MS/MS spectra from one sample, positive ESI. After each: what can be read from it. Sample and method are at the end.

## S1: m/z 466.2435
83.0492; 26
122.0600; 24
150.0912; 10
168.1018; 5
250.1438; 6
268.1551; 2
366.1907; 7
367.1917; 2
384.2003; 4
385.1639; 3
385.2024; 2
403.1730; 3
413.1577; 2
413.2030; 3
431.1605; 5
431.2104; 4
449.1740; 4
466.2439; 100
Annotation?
Best ion formula, uncertain: C24H36NO8+. Retention 6.4 min.
Fragment ions: 83.0492 = C5H7O+; 122.0600 = C7H8NO+; 150.0912 = C9H12NO+; 168.1018 = C9H14NO2+; 250.1438 = C14H20NO3+; 268.1551 = C14H22NO4+; 366.1907 = C19H28NO6+; 384.2003 = C19H30NO7+; 385.1639 = C22H25O6+; 413.2030 = C20H31NO8+•; 466.2439 = C24H36NO8+ precursor

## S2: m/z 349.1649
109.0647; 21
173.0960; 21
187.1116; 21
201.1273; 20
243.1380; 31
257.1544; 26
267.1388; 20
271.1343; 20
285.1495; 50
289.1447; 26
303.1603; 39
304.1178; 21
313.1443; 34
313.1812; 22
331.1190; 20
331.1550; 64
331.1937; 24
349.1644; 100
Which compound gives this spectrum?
Ion C19H25O6+, likely [M+H]+ of C19H24O6; structure open. Retention 5.9 min.
Fragment ions: 109.0647 = C7H9O+; 173.0960 = C12H13O+; 187.1116 = C13H15O+; 201.1273 = C14H17O+; 243.1380 = C16H19O2+; 257.1544 = C17H21O2+; 267.1388 = C18H19O2+; 313.1443 = C19H21O4+; 349.1644 = C19H25O6+ precursor

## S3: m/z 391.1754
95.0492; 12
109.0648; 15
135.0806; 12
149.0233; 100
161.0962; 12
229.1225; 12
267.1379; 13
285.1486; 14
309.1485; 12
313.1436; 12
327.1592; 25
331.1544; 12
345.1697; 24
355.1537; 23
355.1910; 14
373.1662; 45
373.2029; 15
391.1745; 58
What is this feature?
Ion C21H27O7+, likely [M+H]+ of C21H26O7; structure open. Retention 6.4 min.
Fragment ions: 95.0492 = C6H7O+; 109.0648 = C7H9O+; 149.0233 = C8H5O3+; 161.0962 = C11H13O+; 229.1225 = C15H17O2+; 267.1379 = C18H19O2+; 285.1486 = C18H21O3+; 309.1485 = C20H21O3+; 313.1436 = C19H21O4+; 327.1592 = C20H23O4+; 331.1544 = C19H23O5+; 345.1697 = C20H25O5+; 355.1537 = C21H23O5+; 391.1745 = C21H27O7+ precursor
Candidates for C21H26O7 [M+H]+, with the chance of each: Salvinorin B, COC(=O)C1CC(O)C(=O)C2C1(C)CCC1C(=O)OC(c3ccoc3)CC12C, p=18%; other, p=82%

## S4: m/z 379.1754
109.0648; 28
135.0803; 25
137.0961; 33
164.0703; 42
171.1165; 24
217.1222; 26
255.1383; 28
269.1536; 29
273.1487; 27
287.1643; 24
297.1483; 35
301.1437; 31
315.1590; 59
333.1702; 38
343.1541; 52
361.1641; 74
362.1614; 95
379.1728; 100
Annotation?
Ion C20H27O7+, likely [M+H]+ of C20H26O7; structure open. Retention 6.0 min.
Fragment ions: 109.0648 = C7H9O+; 137.0961 = C9H13O+; 171.1165 = C13H15+; 217.1222 = C14H17O2+; 255.1383 = C17H19O2+; 269.1536 = C18H21O2+; 273.1487 = C17H21O3+; 287.1643 = C18H23O3+; 297.1483 = C19H21O3+; 301.1437 = C18H21O4+; 315.1590 = C19H23O4+; 333.1702 = C19H25O5+; 343.1541 = C20H23O5+; 361.1641 = C20H25O6+; 379.1728 = C20H27O7+ precursor

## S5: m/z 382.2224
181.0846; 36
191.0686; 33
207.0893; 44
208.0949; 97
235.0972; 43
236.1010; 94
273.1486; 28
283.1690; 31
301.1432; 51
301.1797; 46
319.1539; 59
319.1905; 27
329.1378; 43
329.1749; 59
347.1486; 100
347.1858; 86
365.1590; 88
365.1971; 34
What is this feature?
The ion is C20H32NO6+. Retention 6.6 min.
Fragment ions: 207.0893 = C11H13NO3+•; 235.0972 = C13H15O4+; 273.1486 = C17H21O3+; 283.1690 = C19H23O2+; 301.1432 = C18H21O4+; 301.1797 = C19H25O3+; 319.1539 = C18H23O5+; 319.1905 = C19H27O4+; 329.1749 = C20H25O4+; 347.1858 = C20H27O5+

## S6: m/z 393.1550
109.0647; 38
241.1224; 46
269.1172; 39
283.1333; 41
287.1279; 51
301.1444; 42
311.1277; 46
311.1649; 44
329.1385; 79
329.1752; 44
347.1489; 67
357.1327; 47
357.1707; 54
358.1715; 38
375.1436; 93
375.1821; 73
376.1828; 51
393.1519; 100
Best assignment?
Ion C20H25O8+, likely [M+H]+ of C20H24O8; structure open. Retention 5.7 min.
Fragment ions: 109.0647 = C7H9O+; 241.1224 = C16H17O2+; 269.1172 = C17H17O3+; 283.1333 = C18H19O3+; 287.1279 = C17H19O4+; 311.1277 = C19H19O4+; 329.1385 = C19H21O5+; 347.1489 = C19H23O6+; 357.1327 = C20H21O6+; 375.1436 = C20H23O7+; 393.1519 = C20H25O8+ precursor

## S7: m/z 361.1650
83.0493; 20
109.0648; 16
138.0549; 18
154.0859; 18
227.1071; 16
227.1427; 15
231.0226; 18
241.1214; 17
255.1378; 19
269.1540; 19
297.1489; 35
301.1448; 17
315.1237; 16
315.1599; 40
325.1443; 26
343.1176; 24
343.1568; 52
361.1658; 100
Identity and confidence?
Ion C20H25O6+, likely [M+H]+ of C20H24O6; structure open. Retention 5.9 min.
Fragment ions: 83.0493 = C5H7O+; 109.0648 = C7H9O+; 227.1071 = C15H15O2+; 227.1427 = C16H19O+; 241.1214 = C16H17O2+; 255.1378 = C17H19O2+; 269.1540 = C18H21O2+; 297.1489 = C19H21O3+; 315.1599 = C19H23O4+; 325.1443 = C20H21O4+; 361.1658 = C20H25O6+ precursor

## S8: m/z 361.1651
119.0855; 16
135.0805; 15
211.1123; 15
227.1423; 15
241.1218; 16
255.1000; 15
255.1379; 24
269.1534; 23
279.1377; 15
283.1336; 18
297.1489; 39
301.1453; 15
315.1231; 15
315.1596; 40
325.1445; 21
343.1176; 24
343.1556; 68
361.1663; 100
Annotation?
Ion C20H25O6+, likely [M+H]+ of C20H24O6; structure open. Retention 5.8 min.
Fragment ions: 119.0855 = C9H11+; 211.1123 = C15H15O+; 227.1423 = C16H19O+; 241.1218 = C16H17O2+; 255.1379 = C17H19O2+; 269.1534 = C18H21O2+; 279.1377 = C19H19O2+; 283.1336 = C18H19O3+; 297.1489 = C19H21O3+; 315.1231 = C18H19O5+; 315.1596 = C19H23O4+; 361.1663 = C20H25O6+ precursor

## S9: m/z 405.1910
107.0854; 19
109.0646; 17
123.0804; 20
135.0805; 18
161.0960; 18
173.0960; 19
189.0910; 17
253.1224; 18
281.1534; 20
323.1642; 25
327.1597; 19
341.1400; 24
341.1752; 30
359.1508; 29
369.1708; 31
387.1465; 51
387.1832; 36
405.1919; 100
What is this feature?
The ion is C22H29O7+. Retention 5.9 min.
Fragment ions: 107.0854 = C8H11+; 109.0646 = C7H9O+; 161.0960 = C11H13O+; 173.0960 = C12H13O+; 189.0910 = C12H13O2+; 253.1224 = C17H17O2+; 281.1534 = C19H21O2+; 323.1642 = C21H23O3+; 327.1597 = C20H23O4+; 341.1752 = C21H25O4+; 405.1919 = C22H29O7+ precursor

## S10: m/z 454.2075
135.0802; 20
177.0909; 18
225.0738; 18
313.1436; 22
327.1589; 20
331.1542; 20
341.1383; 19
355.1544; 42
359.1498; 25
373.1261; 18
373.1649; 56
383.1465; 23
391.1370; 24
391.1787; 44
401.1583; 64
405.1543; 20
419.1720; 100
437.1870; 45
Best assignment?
Ion C22H32NO9+, likely [M+NH4]+ of C22H28O9; structure open. Likely class: Prenol lipids. Retention 5.7 min.
Fragment ions: 177.0909 = C11H13O2+; 313.1436 = C19H21O4+; 327.1589 = C20H23O4+; 331.1542 = C19H23O5+; 341.1383 = C20H21O5+; 355.1544 = C21H23O5+; 359.1498 = C20H23O6+; 373.1649 = C21H25O6+; 401.1583 = C22H25O7+; 405.1543 = C21H25O8+

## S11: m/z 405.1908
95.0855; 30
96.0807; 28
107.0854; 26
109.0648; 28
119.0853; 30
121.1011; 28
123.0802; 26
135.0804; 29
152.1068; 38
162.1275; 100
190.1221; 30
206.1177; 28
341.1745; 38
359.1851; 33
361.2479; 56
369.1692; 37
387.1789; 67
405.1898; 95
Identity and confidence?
Ion C22H29O7+, likely [M+H]+ of C22H28O7; structure open. Retention 7.0 min.
Fragment ions: 95.0855 = C7H11+; 107.0854 = C8H11+; 109.0648 = C7H9O+; 119.0853 = C9H11+; 341.1745 = C21H25O4+; 359.1851 = C21H27O5+; 369.1692 = C22H25O5+; 387.1789 = C22H27O6+; 405.1898 = C22H29O7+ precursor

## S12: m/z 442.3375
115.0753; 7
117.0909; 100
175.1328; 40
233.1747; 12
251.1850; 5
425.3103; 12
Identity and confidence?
Likely PPG (7), CC(O)COC(C)COC(C)COC(C)COC(C)COC(C)COC(C)CO (C21H44O8, [M+NH4]+). Likely class: Organooxygen compounds. Retention 7.0 min.
Fragment ions: 115.0753 = C6H11O2+; 117.0909 = C6H13O2+; 175.1328 = C9H19O3+; 233.1747 = C12H25O4+; 251.1850 = C12H27O5+; 425.3103 = C21H45O8+
Candidates for C21H44O8 [M+NH4]+, with the chance of each: PPG (7), CC(O)COC(C)COC(C)COC(C)COC(C)COC(C)COC(C)CO, p=74%; CC(O)COCC(C)OCC(C)OCC(C)OCC(C)OCC(C)OCC(C)O, p=4%; other, p=22%

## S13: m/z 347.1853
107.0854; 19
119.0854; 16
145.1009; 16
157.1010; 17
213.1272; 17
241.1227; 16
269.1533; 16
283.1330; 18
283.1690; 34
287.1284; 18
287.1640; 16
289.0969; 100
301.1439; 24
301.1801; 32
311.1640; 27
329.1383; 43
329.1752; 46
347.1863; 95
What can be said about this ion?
The ion is C20H27O5+. Retention 6.7 min.
Fragment ions: 107.0854 = C8H11+; 119.0854 = C9H11+; 145.1009 = C11H13+; 157.1010 = C12H13+; 213.1272 = C15H17O+; 241.1227 = C16H17O2+; 269.1533 = C18H21O2+; 283.1330 = C18H19O3+; 283.1690 = C19H23O2+; 287.1284 = C17H19O4+; 287.1640 = C18H23O3+; 301.1439 = C18H21O4+; 301.1801 = C19H25O3+; 311.1640 = C20H23O3+; 329.1752 = C20H25O4+; 347.1863 = C20H27O5+ precursor

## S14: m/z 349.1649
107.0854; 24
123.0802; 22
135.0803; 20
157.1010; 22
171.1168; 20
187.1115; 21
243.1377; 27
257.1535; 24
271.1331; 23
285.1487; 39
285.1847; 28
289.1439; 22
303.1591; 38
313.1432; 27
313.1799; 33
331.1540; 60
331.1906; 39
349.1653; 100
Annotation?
Ion C19H25O6+, likely [M+H]+ of C19H24O6; structure open. Retention 6.6 min.
Fragment ions: 107.0854 = C8H11+; 157.1010 = C12H13+; 171.1168 = C13H15+; 187.1115 = C13H15O+; 243.1377 = C16H19O2+; 257.1535 = C17H21O2+; 271.1331 = C17H19O3+; 285.1487 = C18H21O3+; 289.1439 = C17H21O4+; 303.1591 = C18H23O4+; 313.1432 = C19H21O4+; 331.1540 = C19H23O5+; 349.1653 = C19H25O6+ precursor

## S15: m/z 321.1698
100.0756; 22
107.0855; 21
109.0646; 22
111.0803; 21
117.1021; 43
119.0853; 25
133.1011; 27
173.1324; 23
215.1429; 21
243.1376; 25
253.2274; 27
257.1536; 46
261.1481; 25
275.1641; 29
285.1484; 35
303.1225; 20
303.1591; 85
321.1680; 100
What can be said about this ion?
Ion C18H25O5+, likely [M+H]+ of C18H24O5; structure open. Retention 6.7 min.
Fragment ions: 107.0855 = C8H11+; 109.0646 = C7H9O+; 111.0803 = C7H11O+; 119.0853 = C9H11+; 173.1324 = C13H17+; 215.1429 = C15H19O+; 243.1376 = C16H19O2+; 257.1536 = C17H21O2+; 261.1481 = C16H21O3+; 275.1641 = C17H23O3+; 285.1484 = C18H21O3+; 303.1591 = C18H23O4+; 321.1680 = C18H25O5+ precursor

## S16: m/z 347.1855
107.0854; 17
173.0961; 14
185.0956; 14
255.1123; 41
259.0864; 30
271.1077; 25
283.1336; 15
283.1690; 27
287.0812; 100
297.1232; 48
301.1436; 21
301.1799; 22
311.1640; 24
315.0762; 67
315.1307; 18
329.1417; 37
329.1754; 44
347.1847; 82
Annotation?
Best ion formula, uncertain: C20H27O5+. Retention 7.0 min.
Fragment ions: 107.0854 = C8H11+; 173.0961 = C12H13O+; 185.0956 = C13H13O+; 283.1336 = C18H19O3+; 283.1690 = C19H23O2+; 301.1436 = C18H21O4+; 301.1799 = C19H25O3+; 311.1640 = C20H23O3+; 329.1754 = C20H25O4+; 347.1847 = C20H27O5+ precursor

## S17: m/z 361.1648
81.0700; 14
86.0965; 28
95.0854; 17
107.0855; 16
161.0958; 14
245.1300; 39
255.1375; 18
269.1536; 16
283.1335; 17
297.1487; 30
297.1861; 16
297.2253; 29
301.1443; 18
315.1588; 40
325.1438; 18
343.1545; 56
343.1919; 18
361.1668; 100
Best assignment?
Precursor loses H2O to 343.1545, 2 H2O to 325.1438, CH2O2 to 315.1588, CH2O2 + H2O to 297.1487. Fragments with one fitting formula: 107.0855 C8H11+, 95.0854 C7H11+, 86.0965 C5H12N+, 81.0700 C6H9+. Possible markers: 86.0965 (leucine or isoleucine immonium). Retention 6.8 min.

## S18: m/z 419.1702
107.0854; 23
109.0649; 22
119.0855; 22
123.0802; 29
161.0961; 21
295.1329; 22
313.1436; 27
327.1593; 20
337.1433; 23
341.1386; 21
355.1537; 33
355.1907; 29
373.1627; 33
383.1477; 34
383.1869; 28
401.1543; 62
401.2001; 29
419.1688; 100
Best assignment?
The ion is C22H27O8+. Retention 6.0 min.
Fragment ions: 107.0854 = C8H11+; 109.0649 = C7H9O+; 119.0855 = C9H11+; 161.0961 = C11H13O+; 295.1329 = C19H19O3+; 313.1436 = C19H21O4+; 327.1593 = C20H23O4+; 337.1433 = C21H21O4+; 341.1386 = C20H21O5+; 355.1537 = C21H23O5+; 383.1477 = C22H23O6+; 419.1688 = C22H27O8+ precursor

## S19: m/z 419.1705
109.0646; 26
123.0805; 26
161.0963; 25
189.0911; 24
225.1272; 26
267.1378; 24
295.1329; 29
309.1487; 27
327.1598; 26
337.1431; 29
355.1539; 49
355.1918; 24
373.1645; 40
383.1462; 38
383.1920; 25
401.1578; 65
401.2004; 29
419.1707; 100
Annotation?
The ion is C22H27O8+. Retention 5.7 min.
Fragment ions: 109.0646 = C7H9O+; 161.0963 = C11H13O+; 189.0911 = C12H13O2+; 225.1272 = C16H17O+; 267.1378 = C18H19O2+; 295.1329 = C19H19O3+; 309.1487 = C20H21O3+; 327.1598 = C20H23O4+; 337.1431 = C21H21O4+; 355.1539 = C21H23O5+; 373.1645 = C21H25O6+; 419.1707 = C22H27O8+ precursor

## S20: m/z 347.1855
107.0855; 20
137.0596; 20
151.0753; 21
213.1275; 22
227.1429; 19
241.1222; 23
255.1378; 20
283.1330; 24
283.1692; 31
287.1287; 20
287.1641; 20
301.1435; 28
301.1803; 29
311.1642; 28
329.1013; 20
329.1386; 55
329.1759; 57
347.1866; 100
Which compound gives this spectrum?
The ion is C20H27O5+. Retention 6.6 min.
Fragment ions: 107.0855 = C8H11+; 137.0596 = C8H9O2+; 151.0753 = C9H11O2+; 213.1275 = C15H17O+; 227.1429 = C16H19O+; 241.1222 = C16H17O2+; 255.1378 = C17H19O2+; 283.1330 = C18H19O3+; 283.1692 = C19H23O2+; 287.1641 = C18H23O3+; 301.1435 = C18H21O4+; 301.1803 = C19H25O3+; 311.1642 = C20H23O3+; 347.1866 = C20H27O5+ precursor

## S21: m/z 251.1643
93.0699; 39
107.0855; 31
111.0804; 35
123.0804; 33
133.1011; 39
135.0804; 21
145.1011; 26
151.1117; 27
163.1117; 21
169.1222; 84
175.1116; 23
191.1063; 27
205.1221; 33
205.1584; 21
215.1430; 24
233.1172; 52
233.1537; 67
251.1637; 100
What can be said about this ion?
Ion C15H23O3+, likely [M+H]+ of C15H22O3; structure open. Retention 6.4 min.
Fragment ions: 93.0699 = C7H9+; 107.0855 = C8H11+; 111.0804 = C7H11O+; 145.1011 = C11H13+; 151.1117 = C10H15O+; 163.1117 = C11H15O+; 169.1222 = C10H17O2+; 175.1116 = C12H15O+; 191.1063 = C12H15O2+; 205.1221 = C13H17O2+; 205.1584 = C14H21O+; 215.1430 = C15H19O+; 233.1537 = C15H21O2+; 251.1637 = C15H23O3+ precursor

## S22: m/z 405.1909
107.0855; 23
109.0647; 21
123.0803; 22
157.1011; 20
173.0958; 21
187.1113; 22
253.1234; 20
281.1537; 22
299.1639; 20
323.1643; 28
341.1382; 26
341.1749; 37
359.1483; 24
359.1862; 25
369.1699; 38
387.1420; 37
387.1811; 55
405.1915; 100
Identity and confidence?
Ion C22H29O7+, likely [M+H]+ of C22H28O7; structure open. Retention 6.1 min.
Fragment ions: 107.0855 = C8H11+; 109.0647 = C7H9O+; 157.1011 = C12H13+; 173.0958 = C12H13O+; 187.1113 = C13H15O+; 281.1537 = C19H21O2+; 299.1639 = C19H23O3+; 323.1643 = C21H23O3+; 341.1382 = C20H21O5+; 341.1749 = C21H25O4+; 359.1483 = C20H23O6+; 359.1862 = C21H27O5+; 369.1699 = C22H25O5+; 387.1811 = C22H27O6+; 405.1915 = C22H29O7+ precursor
Candidates for C22H28O7 [M+H]+, with the chance of each: COC1=CC(C)C2CC3OC(=O)CC4(O)C(C)=C(OC)C(=O)C(C2(C)C1=O)C34C, p=6%; COC1=CC(C)C2CC3OC(=O)CC4C(CO)=C(OC)C(=O)C(C2(C)C1=O)C34C, p=4%; other, p=90%

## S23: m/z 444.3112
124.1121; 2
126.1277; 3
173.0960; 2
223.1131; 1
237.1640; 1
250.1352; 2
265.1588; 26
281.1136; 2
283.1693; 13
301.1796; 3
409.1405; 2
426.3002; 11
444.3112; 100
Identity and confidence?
Ion C27H42NO4+, likely [M+H]+ of C27H41NO4; structure open. Likely class: Steroids and steroid derivatives. Retention 5.7 min.
Fragment ions: 124.1121 = C8H14N+; 126.1277 = C8H16N+; 173.0960 = C12H13O+; 237.1640 = C18H21+; 283.1693 = C19H23O2+; 301.1796 = C19H25O3+; 426.3002 = C27H40NO3+; 444.3112 = C27H42NO4+ precursor

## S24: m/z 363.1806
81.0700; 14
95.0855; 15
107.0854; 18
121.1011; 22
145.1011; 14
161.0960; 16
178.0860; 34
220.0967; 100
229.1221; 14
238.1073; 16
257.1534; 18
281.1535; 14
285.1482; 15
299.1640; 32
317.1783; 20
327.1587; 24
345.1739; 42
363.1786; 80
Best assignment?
Ion C20H27O6+, likely [M+H]+ of C20H26O6; structure open. Retention 6.7 min.
Fragment ions: 81.0700 = C6H9+; 95.0855 = C7H11+; 107.0854 = C8H11+; 145.1011 = C11H13+; 161.0960 = C11H13O+; 229.1221 = C15H17O2+; 257.1534 = C17H21O2+; 281.1535 = C19H21O2+; 285.1482 = C18H21O3+; 299.1640 = C19H23O3+; 327.1587 = C20H23O4+; 363.1786 = C20H27O6+ precursor

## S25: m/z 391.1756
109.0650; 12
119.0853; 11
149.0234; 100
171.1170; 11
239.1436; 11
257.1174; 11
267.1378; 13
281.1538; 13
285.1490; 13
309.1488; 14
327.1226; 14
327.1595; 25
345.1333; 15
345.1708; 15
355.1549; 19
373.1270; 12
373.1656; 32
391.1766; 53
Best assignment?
Ion C21H27O7+, likely [M+H]+ of C21H26O7; structure open. Retention 5.7 min.
Fragment ions: 109.0650 = C7H9O+; 119.0853 = C9H11+; 149.0234 = C8H5O3+; 171.1170 = C13H15+; 239.1436 = C17H19O+; 257.1174 = C16H17O3+; 267.1378 = C18H19O2+; 281.1538 = C19H21O2+; 285.1490 = C18H21O3+; 309.1488 = C20H21O3+; 327.1226 = C19H19O5+; 327.1595 = C20H23O4+; 345.1333 = C19H21O6+; 355.1549 = C21H23O5+; 391.1766 = C21H27O7+ precursor
Candidates for C21H26O7 [M+H]+, with the chance of each: Salvinorin B, COC(=O)C1CC(O)C(=O)C2C1(C)CCC1C(=O)OC(c3ccoc3)CC12C, p=24%; C=C1CC23CC1(O)CCC2C12C=COC(O1)C(C)(C(=O)OC)C2C3C(=O)OC, p=10%; CCOC(=O)C1CC(O)CC2C1C1CC3(OC(c4ccoc4)CC23C)C(=O)O1, p=6%; other, p=60%

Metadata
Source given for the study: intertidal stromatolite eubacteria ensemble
MS platform: Q Exactive
This injection: site: S5; extract: methanol (100%); method: C18 reverse phase, positive ESI, Q Exactive; material: pool water (dissolved organic matter); setting: stromatolite barrage pool
Project: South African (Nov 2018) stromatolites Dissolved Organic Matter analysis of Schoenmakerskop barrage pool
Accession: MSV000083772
